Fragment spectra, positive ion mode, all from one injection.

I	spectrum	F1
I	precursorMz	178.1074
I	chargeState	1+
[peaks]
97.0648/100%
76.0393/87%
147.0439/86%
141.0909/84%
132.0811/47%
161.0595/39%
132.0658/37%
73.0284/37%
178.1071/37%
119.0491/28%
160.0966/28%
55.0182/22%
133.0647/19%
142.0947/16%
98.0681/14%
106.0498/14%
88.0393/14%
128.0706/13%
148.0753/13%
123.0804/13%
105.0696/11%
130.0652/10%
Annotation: Ion C7H16NO4+, likely [M+H]+ of C7H15NO4; structure open. Retention 23 s.

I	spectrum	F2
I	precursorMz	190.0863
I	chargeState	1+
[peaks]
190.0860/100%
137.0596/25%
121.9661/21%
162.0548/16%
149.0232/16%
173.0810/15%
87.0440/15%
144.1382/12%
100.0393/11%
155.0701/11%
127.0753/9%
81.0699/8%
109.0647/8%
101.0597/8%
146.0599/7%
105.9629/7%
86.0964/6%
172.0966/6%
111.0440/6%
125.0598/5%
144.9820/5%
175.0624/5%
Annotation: Tentative composition C11H12NO2+. Retention 34 s.

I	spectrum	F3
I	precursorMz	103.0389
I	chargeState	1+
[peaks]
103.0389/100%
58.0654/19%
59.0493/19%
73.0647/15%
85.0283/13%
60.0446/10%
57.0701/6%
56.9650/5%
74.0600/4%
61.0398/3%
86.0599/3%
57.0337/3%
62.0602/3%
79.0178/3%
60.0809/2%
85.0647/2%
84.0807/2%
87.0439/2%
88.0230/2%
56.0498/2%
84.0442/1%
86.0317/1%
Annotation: Ion C4H7O3+, likely [M+H]+ of C4H6O3; structure open. Retention 51 s.

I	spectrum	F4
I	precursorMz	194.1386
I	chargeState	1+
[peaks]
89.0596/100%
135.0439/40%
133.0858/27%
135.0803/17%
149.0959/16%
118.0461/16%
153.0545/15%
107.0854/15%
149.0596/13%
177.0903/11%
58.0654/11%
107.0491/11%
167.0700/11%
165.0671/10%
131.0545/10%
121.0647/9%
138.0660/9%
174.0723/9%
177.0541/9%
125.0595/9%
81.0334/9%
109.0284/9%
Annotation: Ion formula C8H20NO4+; adduct and structure open. Retention 51 s.

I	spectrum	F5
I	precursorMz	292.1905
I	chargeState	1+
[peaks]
292.1905/100% [C17H26NO3+ precursor]
232.1694/47% [C15H22NO+]
275.1061/6%
233.1733/5%
251.0462/4%
269.0497/3%
99.0440/3% [C5H7O2+]
109.0648/2% [C7H9O+]
123.0803/2%
149.0959/2%
107.0854/2%
125.0960/2%
81.0698/2%
71.0490/2%
264.1089/2%
263.1060/1%
Annotation: Ion C17H26NO3+, likely [M+H]+ of C17H25NO3; structure open. (p = 0.81). Retention 205 s.

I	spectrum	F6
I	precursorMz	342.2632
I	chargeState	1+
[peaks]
181.0494/100%
59.0494/71% [C3H7O+]
163.0752/40% [C10H11O2+]
342.2638/26% [C19H36NO4+ precursor]
105.0335/24% [C7H5O+]
99.0440/21% [C5H7O2+]
58.0654/20% [C3H8N+]
125.0960/16% [C8H13O+]
71.0492/14% [C4H7O+]
137.0596/13% [C8H9O2+]
95.0854/12% [C7H11+]
107.0855/11% [C8H11+]
325.1439/10%
109.0648/10% [C7H9O+]
166.0622/10%
81.0698/9% [C6H9+]
85.0648/8% [C5H9O+]
143.1065/8% [C8H15O2+]
97.0648/7% [C6H9O+]
309.1698/7%
123.0802/7% [C8H11O+]
133.0283/7% [C8H5O2+]
Annotation: Tentative composition C19H36NO4+. (p = 0.78). Retention 246 s.

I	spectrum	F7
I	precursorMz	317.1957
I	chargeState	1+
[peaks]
129.0909/100% [C7H13O2+]
175.0966/93% [C8H15O4+]
83.0855/81% [C6H11+]
111.0804/56% [C7H11O+]
189.1121/55% [C9H17O4+]
125.0961/53% [C8H13O+]
271.2054/51%
91.0542/48% [C7H7+]
97.1012/36% [C7H13+]
143.0704/35% [C7H11O3+]
226.2163/33%
69.0700/31% [C5H9+]
161.0807/23% [C7H13O4+]
149.0960/21% [C10H13O+]
95.0855/21% [C7H11+]
215.1432/21% [C15H19O+]
121.1011/18% [C9H13+]
55.0545/18% [C4H7+]
81.0699/17% [C6H9+]
93.0699/17% [C7H9+]
107.0855/17% [C8H11+]
58.0654/17%
Annotation: Ion C16H29O6+, likely [M+H]+ of C16H28O6; structure open. (p = 0.89). Retention 297 s.
Ranked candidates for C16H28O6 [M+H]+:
O=C(O)CCCCCCCOC(=O)CCCCCCC(=O)O (in silico): 0.14
CCC(CCCC(=O)O)COC(=O)CCCCCCC(=O)O (in silico): 0.04
not listed: 0.82

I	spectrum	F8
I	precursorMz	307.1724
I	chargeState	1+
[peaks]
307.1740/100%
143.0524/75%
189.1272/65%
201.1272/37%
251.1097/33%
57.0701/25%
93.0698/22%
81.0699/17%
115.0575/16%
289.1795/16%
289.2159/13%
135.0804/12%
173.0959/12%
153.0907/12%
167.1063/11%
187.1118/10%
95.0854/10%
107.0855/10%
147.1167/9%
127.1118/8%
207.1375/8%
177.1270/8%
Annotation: Precursor loses C4H8 to 251.1097. Formula candidates: C18H27O2S+ (score 0.77, explains 91%). Assuming C18H27O2S+: assigned ions: 251.1097 C14H19O2S+, 207.1375 C13H19O2+, 201.1272 C14H17O+, 189.1272 C13H17O+, 187.1118 C13H15O+, 177.1270 C12H17O+, 173.0959 C12H13O+, 167.1063 C10H15O2+, 153.0907 C9H13O2+, 147.1167 C11H15+, 143.0524 C7H11OS+, 135.0804 C9H11O+, 127.1118 C8H15O+, 115.0575 C6H11S+, 107.0855 C8H11+, 95.0854 C7H11+, 93.0698 C7H9+, 81.0699 C6H9+, 57.0701 C4H9+. Retention 330 s.

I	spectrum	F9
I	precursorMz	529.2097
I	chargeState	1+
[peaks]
292.0941/100% [C16H15NNaO3+]
529.2097/56% [C32H30N2NaO4+ precursor]
89.0596/35%
238.1223/25% [C16H16NO+]
133.0858/21%
71.0855/19% [C5H11+]
260.1043/17% [C16H15NNaO+]
57.0701/12% [C4H9+]
293.0974/8%
85.1011/8% [C6H13+]
177.1122/8%
117.0697/7% [C9H9+]
59.0494/6% [C3H7O+]
125.0959/6% [C8H13O+]
105.0334/6% [C7H5O+]
83.0854/5% [C6H11+]
87.0440/4% [C4H7O2+]
95.0855/4% [C7H11+]
81.0698/4%
97.1012/4%
99.0439/3%
122.0598/3%
Annotation: [M+Na]+ of C32H30N2O4; best candidate, uncertain: Asperphenamate, O=C(NC(COC(=O)C(Cc1ccccc1)NC(=O)c1ccccc1)Cc1ccccc1)c1ccccc1. Class: Carboxylic acids and derivatives. (p = 0.59). Retention 385 s.
Ranked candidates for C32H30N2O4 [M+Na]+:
Asperphenamate, O=C(NC(COC(=O)C(Cc1ccccc1)NC(=O)c1ccccc1)Cc1ccccc1)c1ccccc1: 0.59
not listed: 0.41

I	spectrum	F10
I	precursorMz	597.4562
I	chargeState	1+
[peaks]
89.0596/100% [C4H9O2+]
133.0858/59% [C6H13O3+]
57.0701/37% [C4H9+]
71.0855/37% [C5H11+]
85.1011/23% [C6H13+]
177.1119/18% [C8H17O4+]
87.0440/10% [C4H7O2+]
130.0862/7%
227.1272/7% [C12H19O4+]
73.0648/7% [C4H9O+]
69.0699/6% [C5H9+]
97.1012/6% [C7H13+]
117.0910/6% [C6H13O2+]
83.0854/5% [C6H11+]
95.0855/5% [C7H11+]
59.0494/5% [C3H7O+]
109.1011/5% [C8H13+]
99.1167/4% [C7H15+]
81.0699/4% [C6H9+]
111.1168/4%
105.0697/4%
107.0700/4%
Annotation: Tentative composition C31H65O10+. Class: Organooxygen compounds. (p = 0.81). Retention 443 s.

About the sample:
Source given for the study: built environment
MS platform: Q Exactive
Preparation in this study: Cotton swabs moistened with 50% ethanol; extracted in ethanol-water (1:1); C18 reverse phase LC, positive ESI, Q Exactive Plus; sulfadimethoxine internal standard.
Material: wood surface swab
Extract: 50% ethanol
Setting: teaching building
Method: C18 positive ESI Q Exactive Plus
Surface location: Female Statue
Title: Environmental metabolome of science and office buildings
